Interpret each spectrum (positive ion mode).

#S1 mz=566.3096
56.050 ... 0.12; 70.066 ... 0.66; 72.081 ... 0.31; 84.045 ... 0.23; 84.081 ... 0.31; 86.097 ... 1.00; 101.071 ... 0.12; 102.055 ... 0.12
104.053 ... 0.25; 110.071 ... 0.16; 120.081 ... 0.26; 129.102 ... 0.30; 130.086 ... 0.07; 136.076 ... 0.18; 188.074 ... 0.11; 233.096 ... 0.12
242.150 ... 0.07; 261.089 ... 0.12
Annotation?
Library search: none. Formula: undetermined. Fragments with one fitting formula: 136.076 C8H10NO+, 129.102 C6H13N2O+, 120.081 C8H10N+, 110.071 C5H8N3+, 102.055 C4H8NO2+, 101.071 C4H9N2O+, 86.097 C5H12N+, 84.081 C5H10N+, 84.045 C4H6NO+, 72.081 C4H10N+, 70.066 C4H8N+, 56.050 C3H6N+. Often a marker: 136.076 (tyrosine immonium), 120.081 (phenylalanine immonium), 110.071 (histidine immonium); isomers are possible. It comes off at 3.0 min.

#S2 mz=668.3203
70.065 ... 0.17 C4H8N+; 74.901 ... 0.03; 84.081 ... 0.07 C5H10N+; 110.071 ... 1.00 C5H8N3+; 129.102 ... 0.16 C6H13N2O+; 147.113 ... 0.05 C6H15N2O2+; 155.082 ... 0.05 C7H11N2O2+; 169.099 ... 0.04
200.999 ... 0.04; 204.134 ... 0.08 C8H18N3O3+; 235.119 ... 0.05 C11H15N4O2+; 261.157 ... 0.05; 311.117 ... 0.16; 358.210 ... 0.31; 465.896 ... 0.04; 619.108 ... 0.05
What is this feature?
Ion C28H46N9O8S+, likely [M+H]+ of C28H45N9O8S; structure open. It comes off at 0.5 min.
Ranked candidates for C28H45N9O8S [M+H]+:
- CSCCC(NC(C)=O)C(=O)NC(Cc1cnc[nH]1)C(=O)N1CCCC1C(=O)NCC(=O)NCC(=O)NC(CCCCN)C(=O)O (in silico) (0.18)
- something else (0.82)

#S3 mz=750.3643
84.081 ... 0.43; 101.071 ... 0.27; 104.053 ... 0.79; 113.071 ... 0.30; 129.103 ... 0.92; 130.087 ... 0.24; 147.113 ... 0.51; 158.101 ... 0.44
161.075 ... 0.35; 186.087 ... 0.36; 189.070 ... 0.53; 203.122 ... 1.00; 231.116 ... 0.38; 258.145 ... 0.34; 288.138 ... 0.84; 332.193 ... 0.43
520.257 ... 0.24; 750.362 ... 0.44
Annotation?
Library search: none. Formula: undetermined. Fragments with one fitting formula: 147.113 C6H15N2O2+, 130.087 C6H12NO2+, 129.103 C6H13N2O+, 113.071 C5H9N2O+, 101.071 C4H9N2O+, 84.081 C5H10N+. Often a marker: 84.081 (lysine or pipecolate immonium); isomers are possible. It comes off at 2.4 min.

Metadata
Organism: Mus musculus
MS platform: Q Exactive
Study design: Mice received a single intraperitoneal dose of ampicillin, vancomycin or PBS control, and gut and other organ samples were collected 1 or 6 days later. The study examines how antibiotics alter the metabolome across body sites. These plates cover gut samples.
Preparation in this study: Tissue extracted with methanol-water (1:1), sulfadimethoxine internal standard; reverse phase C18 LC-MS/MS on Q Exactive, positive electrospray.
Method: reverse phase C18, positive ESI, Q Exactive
Extract: methanol-water (1:1)
Data set: ABX 3D Mouse Plates 1-16
